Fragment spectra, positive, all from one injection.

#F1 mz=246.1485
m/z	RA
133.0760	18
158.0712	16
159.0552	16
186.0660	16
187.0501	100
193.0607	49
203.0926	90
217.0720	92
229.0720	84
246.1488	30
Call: Unassigned. Retention 1.0 min.

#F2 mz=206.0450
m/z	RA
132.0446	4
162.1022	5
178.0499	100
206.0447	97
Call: Likely xanthurenic acid, O=C(O)c1cc(O)c2cccc(O)c2n1 (C10H7NO4, [M+H]+). Class: Quinolines and derivatives. Estimated probability 0.71. Retention 1.0 min.
Assigned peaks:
m/z 178.0499 C9H8NO3+ (loss of CO)
m/z 206.0447 precursor
Ranked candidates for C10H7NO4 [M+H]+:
xanthurenic acid, O=C(O)c1cc(O)c2cccc(O)c2n1, p=0.71
6-hydroxykynurenic acid, O=C(O)c1cc(=O)c2cc(O)ccc2[nH]1, p=0.04
other, p=0.25

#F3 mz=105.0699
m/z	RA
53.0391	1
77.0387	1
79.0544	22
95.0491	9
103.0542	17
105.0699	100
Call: Ion formula C8H9+; adduct and structure open. Retention 1.0 min.

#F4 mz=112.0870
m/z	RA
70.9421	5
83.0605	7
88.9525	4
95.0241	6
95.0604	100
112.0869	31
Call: Likely Histamine, NCCc1c[nH]cn1 (C5H9N3, [M+H]+). Class: Organonitrogen compounds. Estimated probability 0.87. Retention 1.1 min.
Assigned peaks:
m/z 83.0605 C4H7N2+ (loss of CH3N)
m/z 95.0604 C5H7N2+ (loss of NH3)
m/z 112.0869 precursor
Ranked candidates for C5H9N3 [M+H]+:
Histamine, NCCc1c[nH]cn1, p=0.87
other, p=0.13

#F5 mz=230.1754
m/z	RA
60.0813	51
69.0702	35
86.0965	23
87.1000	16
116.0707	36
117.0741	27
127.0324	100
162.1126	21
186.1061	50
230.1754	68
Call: Tentative composition C12H24NO3+. Retention 1.1 min.

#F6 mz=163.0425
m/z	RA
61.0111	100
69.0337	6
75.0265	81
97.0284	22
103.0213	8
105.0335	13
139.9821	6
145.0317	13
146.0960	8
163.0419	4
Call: [M+H]+ of C6H10O3S; best candidate, uncertain: 5-methylsulfanyl-3-oxopentanoic acid, CSCCC(=O)CC(=O)O. Estimated probability 0.55. Retention 1.1 min.
Assigned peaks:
m/z 61.0111 C2H5S+ (loss of C4H6O3)
m/z 69.0337 C4H5O+ (loss of C2H6O2S)
m/z 75.0265 C3H7S+ (loss of C3H4O3)
m/z 97.0284 C5H5O2+ (loss of CH6OS)
m/z 103.0213 C4H7OS+ (loss of C2H4O2)
m/z 145.0317 C6H9O2S+ (loss of H2O)
m/z 163.0419 precursor
Ranked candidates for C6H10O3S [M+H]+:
5-methylsulfanyl-3-oxopentanoic acid, CSCCC(=O)CC(=O)O, p=0.55
1,2-dihydroxy-5-(methylthio)pent-1-en-3-one, CSCCC(=O)C(O)=CO, p=0.13
other, p=0.32

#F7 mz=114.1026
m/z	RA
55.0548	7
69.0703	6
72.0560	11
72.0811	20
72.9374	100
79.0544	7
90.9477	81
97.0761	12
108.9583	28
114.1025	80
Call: Tentative composition C5H12N3+. Retention 1.1 min.

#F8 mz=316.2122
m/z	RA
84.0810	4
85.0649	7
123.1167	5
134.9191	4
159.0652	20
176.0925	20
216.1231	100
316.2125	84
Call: [M+H]+ of C16H29NO5; best candidate, uncertain: COC(=O)CCC(=O)OCCN1C(C)(C)CC(O)CC1(C)C. Estimated probability 0.65. Retention 1.2 min.
Assigned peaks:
m/z 84.0810 C5H10N+
m/z 85.0649 C5H9O+
m/z 123.1167 C9H15+ (loss of C7H15NO5)
m/z 159.0652 C7H11O4+ (loss of C9H19NO)
m/z 176.0925 C7H14NO4+ (loss of C9H16O)
m/z 216.1231 C10H18NO4+ (loss of C6H12O)
m/z 316.2125 precursor
Ranked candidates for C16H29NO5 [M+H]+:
COC(=O)CCC(=O)OCCN1C(C)(C)CC(O)CC1(C)C, p=0.65
C=C(CC(=O)OC)OOCCN1C(C)(C)CC(O)CC1(C)C, p=0.06
COC(=O)CCC(=O)OCCN1C(C)(C)CCC(O)C1(C)C, p=0.03
other, p=0.26

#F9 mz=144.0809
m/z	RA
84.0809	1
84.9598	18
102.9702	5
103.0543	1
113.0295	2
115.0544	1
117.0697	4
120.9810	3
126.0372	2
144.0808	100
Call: Tentative composition C10H10N+. Retention 1.2 min.

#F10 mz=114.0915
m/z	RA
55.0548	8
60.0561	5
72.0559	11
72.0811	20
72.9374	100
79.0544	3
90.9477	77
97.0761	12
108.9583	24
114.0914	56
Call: Tentative composition C6H12NO+. Some main peaks are unassigned, so the spectrum may be mixed. Retention 1.2 min.

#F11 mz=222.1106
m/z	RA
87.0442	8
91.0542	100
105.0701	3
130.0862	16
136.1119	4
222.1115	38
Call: Tentative composition C12H16NO3+. Estimated probability 0.59. Retention 1.2 min.
Assigned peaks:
m/z 87.0442 C4H7O2+ (loss of C8H9NO)
m/z 91.0542 C7H7+ (loss of C5H9NO3)
m/z 130.0862 C6H12NO2+ (loss of C6H4O)
m/z 136.1119 C9H14N+ (loss of C3H2O3)
m/z 222.1115 precursor

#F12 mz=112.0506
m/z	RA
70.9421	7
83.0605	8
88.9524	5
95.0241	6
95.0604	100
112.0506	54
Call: Ion C4H6N3O+, likely [M+H]+ of C4H5N3O; structure open. Some main peaks are unassigned, so the spectrum may be mixed. Retention 1.3 min.

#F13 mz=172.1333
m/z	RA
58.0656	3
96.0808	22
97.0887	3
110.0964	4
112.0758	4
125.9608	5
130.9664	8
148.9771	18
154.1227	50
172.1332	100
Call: Ion C9H18NO2+, likely [M+H]+ of C9H17NO2; structure open. Estimated probability 0.87. Retention 1.3 min.
Assigned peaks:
m/z 58.0656 C3H8N+ (loss of C6H10O2)
m/z 96.0808 C6H10N+ (loss of C3H8O2)
m/z 110.0964 C7H12N+ (loss of C2H6O2)
m/z 112.0758 C6H10NO+ (loss of C3H8O)
m/z 154.1227 C9H16NO+ (loss of H2O)
m/z 172.1332 precursor

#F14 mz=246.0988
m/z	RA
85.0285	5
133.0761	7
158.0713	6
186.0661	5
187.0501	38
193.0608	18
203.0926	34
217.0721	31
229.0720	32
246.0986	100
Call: [M+H]+ of C11H11N5O2; best candidate, uncertain: N=C1NC(=O)C(=C2CCNC(=O)c3[nH]ccc32)N1. Estimated probability 0.59. Retention 1.4 min.
Assigned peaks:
m/z 85.0285 C4H5O2+ (loss of C7H7N5)
m/z 133.0761 C8H9N2+ (loss of C3H3N3O2)
m/z 158.0713 C9H8N3+ (loss of C2H4N2O2)
m/z 186.0661 C10H8N3O+ (loss of CH4N2O)
m/z 187.0501 C10H7N2O2+ (loss of CH5N3)
m/z 203.0926 C10H11N4O+ (loss of HNCO)
m/z 217.0721 C10H9N4O2+ (loss of CH3N)
m/z 229.0720 C11H9N4O2+ (loss of NH3)
m/z 246.0986 precursor
Ranked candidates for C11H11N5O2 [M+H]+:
N=C1NC(=O)C(=C2CCNC(=O)c3[nH]ccc32)N1, p=0.59
NC1=NC(=C2CNC(=O)c3[nH]ccc3C2)C(=O)N1, p=0.06
other, p=0.35

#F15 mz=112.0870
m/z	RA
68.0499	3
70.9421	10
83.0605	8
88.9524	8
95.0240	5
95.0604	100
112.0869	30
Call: Likely Histamine, NCCc1c[nH]cn1 (C5H9N3, [M+H]+). Class: Organonitrogen compounds. Estimated probability 0.88. Retention 1.4 min.
Assigned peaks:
m/z 83.0605 C4H7N2+ (loss of CH3N)
m/z 95.0604 C5H7N2+ (loss of NH3)
m/z 112.0869 precursor
Ranked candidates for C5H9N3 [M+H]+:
Histamine, NCCc1c[nH]cn1, p=0.88
other, p=0.12

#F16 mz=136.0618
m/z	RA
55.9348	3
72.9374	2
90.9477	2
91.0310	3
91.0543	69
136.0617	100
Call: Ion formula C5H6N5+; adduct and structure open. Retention 1.5 min.

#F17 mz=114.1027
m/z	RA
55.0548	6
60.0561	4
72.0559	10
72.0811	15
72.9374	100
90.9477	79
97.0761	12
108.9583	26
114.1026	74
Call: Tentative composition C5H12N3+. Some main peaks are unassigned, so the spectrum may be mixed. Retention 1.5 min.

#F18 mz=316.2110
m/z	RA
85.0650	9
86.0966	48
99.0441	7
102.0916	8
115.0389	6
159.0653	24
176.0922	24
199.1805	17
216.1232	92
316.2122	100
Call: [M+H]+ of C16H29NO5; best candidate, uncertain: COC(=O)CCC(=O)OCCN1C(C)(C)CC(O)CC1(C)C. Class: Fatty Acyls. Estimated probability 0.57. Retention 1.5 min.
Assigned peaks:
m/z 85.0650 C5H9O+
m/z 86.0966 C5H12N+
m/z 99.0441 C5H7O2+
m/z 102.0916 C5H12NO+
m/z 115.0389 C5H7O3+
m/z 159.0653 C7H11O4+ (loss of C9H19NO)
m/z 176.0922 C7H14NO4+ (loss of C9H16O)
m/z 216.1232 C10H18NO4+ (loss of C6H12O)
m/z 316.2122 precursor
Ranked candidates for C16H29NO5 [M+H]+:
COC(=O)CCC(=O)OCCN1C(C)(C)CC(O)CC1(C)C, p=0.57
C=C(CC(=O)OC)OOCCN1C(C)(C)CC(O)CC1(C)C, p=0.04
other, p=0.39

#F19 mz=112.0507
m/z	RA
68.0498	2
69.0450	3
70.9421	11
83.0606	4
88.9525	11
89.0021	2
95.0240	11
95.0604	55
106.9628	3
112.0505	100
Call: Ion C4H6N3O+, likely [M+H]+ of C4H5N3O; structure open. Retention 1.9 min.

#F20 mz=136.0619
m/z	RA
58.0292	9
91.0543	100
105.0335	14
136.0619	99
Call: Ion formula C5H6N5+; adduct and structure open. Retention 1.9 min.

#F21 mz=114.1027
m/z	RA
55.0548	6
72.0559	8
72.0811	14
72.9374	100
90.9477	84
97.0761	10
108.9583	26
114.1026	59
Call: Tentative composition C5H12N3+. Some main peaks are unassigned, so the spectrum may be mixed. Retention 1.9 min.

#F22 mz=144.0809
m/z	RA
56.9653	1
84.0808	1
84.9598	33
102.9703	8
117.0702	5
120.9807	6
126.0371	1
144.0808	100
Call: Tentative composition C10H10N+. Retention 1.9 min.

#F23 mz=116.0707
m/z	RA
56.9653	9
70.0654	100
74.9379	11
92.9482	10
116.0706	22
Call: Likely Proline, O=C(O)C1CCCN1 or a close isomer (C5H9NO2, [M+H]+). Class: Carboxylic acids and derivatives. Estimated probability 0.79. Retention 2.0 min.
Assigned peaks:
m/z 70.0654 C4H8N+ (loss of CH2O2)
m/z 116.0706 precursor
Ranked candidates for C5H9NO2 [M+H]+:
Proline, O=C(O)C1CCCN1, p=0.45
other, p=0.55

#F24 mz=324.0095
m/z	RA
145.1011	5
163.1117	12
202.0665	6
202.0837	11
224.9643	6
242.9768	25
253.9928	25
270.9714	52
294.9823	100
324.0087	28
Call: Ion C11H11BrN5O2+, likely [M+H]+ of C11H10BrN5O2; structure open. This scan alone may not settle the call. Estimated probability 0.89. Retention 2.0 min.
Assigned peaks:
m/z 242.9768 C8H8BrN2O2+ (loss of C3H3N3)
m/z 253.9928 C9H9BrN3O+ (loss of C2H2N2O)
m/z 294.9823 C10H8BrN4O2+ (loss of CH3N)
m/z 324.0087 precursor
Ranked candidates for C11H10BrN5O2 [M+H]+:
10Z-Hymenialdisine, NC1=NC(=O)C(=C2CCNC(=O)c3[nH]c(Br)cc32)N1, p=0.29
Nc1nc(O)c(C2=CCNC(=O)c3[nH]cc(Br)c32)[nH]1, p=0.16
other, p=0.55

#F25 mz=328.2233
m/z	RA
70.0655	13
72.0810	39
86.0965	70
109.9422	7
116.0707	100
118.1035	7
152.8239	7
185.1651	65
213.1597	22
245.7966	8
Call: [M+H]+ of C16H29N3O4; a weak lead is Leu-Val-Pro, CC(C)CC(N)C(=O)NC(C(=O)N1CCCC1C(=O)O)C(C)C or something close to it. Class: Carboxylic acids and derivatives. Estimated probability 0.52. Retention 2.1 min.
Assigned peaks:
m/z 70.0655 C4H8N+
m/z 72.0810 C4H10N+
m/z 86.0965 C5H12N+
m/z 116.0707 C5H10NO2+
m/z 185.1651 C10H21N2O+ (loss of C6H9NO3)
m/z 213.1597 C11H21N2O2+ (loss of C5H9NO2)
Ranked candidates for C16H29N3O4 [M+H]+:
Ile-Val-Pro, CCC(C)C(N)C(=O)NC(C(=O)N1CCCC1C(=O)O)C(C)C, p=0.10
Val-Ile-Pro, CCC(C)C(NC(=O)C(N)C(C)C)C(=O)N1CCCC1C(=O)O, p=0.08
Leu-Val-Pro, CC(C)CC(N)C(=O)NC(C(=O)N1CCCC1C(=O)O)C(C)C, p=0.06
Val-Leu-Pro, CC(C)CC(NC(=O)C(N)C(C)C)C(=O)N1CCCC1C(=O)O, p=0.04
other, p=0.72

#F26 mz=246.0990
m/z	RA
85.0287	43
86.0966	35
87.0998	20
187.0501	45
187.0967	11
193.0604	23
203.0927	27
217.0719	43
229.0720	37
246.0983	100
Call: Ion C11H12N5O2+, likely [M+H]+ of C11H11N5O2; structure open. This scan alone may not settle the call. Estimated probability 0.78. Retention 2.1 min.
Assigned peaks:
m/z 85.0287 C4H5O2+ (loss of C7H7N5)
m/z 187.0501 C10H7N2O2+ (loss of CH5N3)
m/z 203.0927 C10H11N4O+ (loss of HNCO)
m/z 217.0719 C10H9N4O2+ (loss of CH3N)
m/z 229.0720 C11H9N4O2+ (loss of NH3)
m/z 246.0983 precursor
Ranked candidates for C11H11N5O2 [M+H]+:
N=C1NC(=O)C(=C2CCNC(=O)c3[nH]ccc32)N1, p=0.42
NC1=NC(=C2CNC(=O)c3[nH]ccc3C2)C(=O)N1, p=0.04
other, p=0.54

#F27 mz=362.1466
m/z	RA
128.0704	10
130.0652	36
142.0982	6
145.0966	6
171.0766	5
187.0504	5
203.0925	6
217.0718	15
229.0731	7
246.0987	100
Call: Ranked ion formulas (unconfirmed): C16H20N5O5+ (score 0.12, explains 88%). Low-mass fragments fit 145.0966 C6H13N2O2+, 130.0652 C9H8N+, 128.0704 C6H10NO2+. Possible markers: 130.0652 (indole methylene). Retention 2.2 min.

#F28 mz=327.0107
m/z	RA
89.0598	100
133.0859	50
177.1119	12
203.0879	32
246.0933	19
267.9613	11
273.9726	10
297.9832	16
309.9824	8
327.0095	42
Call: Low-mass fragments fit 89.0598 C4H9O2+. Possible markers: 89.0598 (polyethylene glycol unit). Retention 2.2 min.

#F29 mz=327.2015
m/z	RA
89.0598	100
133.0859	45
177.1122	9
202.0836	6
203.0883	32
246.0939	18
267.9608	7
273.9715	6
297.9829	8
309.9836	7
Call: Best structure, with high confidence: heptaethylene glycol, OCCOCCOCCOCCOCCOCCOCCO (C14H30O8, [M+H]+). Class: Organooxygen compounds. This scan alone may not settle the call. Estimated probability 0.92. Retention 2.2 min.
Assigned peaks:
m/z 89.0598 C4H9O2+ (piece *CCOCCO)
m/z 133.0859 C6H13O3+ (piece *CCOCCOCCO)
m/z 177.1122 C8H17O4+ (piece *CCOCCOCCOCCO)
Ranked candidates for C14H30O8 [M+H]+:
heptaethylene glycol, OCCOCCOCCOCCOCCOCCOCCO, p=0.92
other, p=0.08

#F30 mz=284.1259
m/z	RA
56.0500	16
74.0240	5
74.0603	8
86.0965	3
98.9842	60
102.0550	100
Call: Ion C10H23NO6P+, likely [M+H]+ of C10H22NO6P; structure open. Estimated probability 0.76. Retention 2.3 min.
Assigned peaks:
m/z 56.0500 C3H6N+
m/z 74.0240 C2H4NO2+
m/z 74.0603 C3H8NO+
m/z 98.9842 H4O4P+ (loss of C10H19NO2)
m/z 102.0550 C4H8NO2+ (loss of C6H15O4P)
Ranked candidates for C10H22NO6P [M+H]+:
CCCCCCOP(=O)(O)OCCC(N)C(=O)O (in silico), p=0.15
other, p=0.85

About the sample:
Source given for the study: environmental samples
Mass spectrometer: Q Exactive
Sample: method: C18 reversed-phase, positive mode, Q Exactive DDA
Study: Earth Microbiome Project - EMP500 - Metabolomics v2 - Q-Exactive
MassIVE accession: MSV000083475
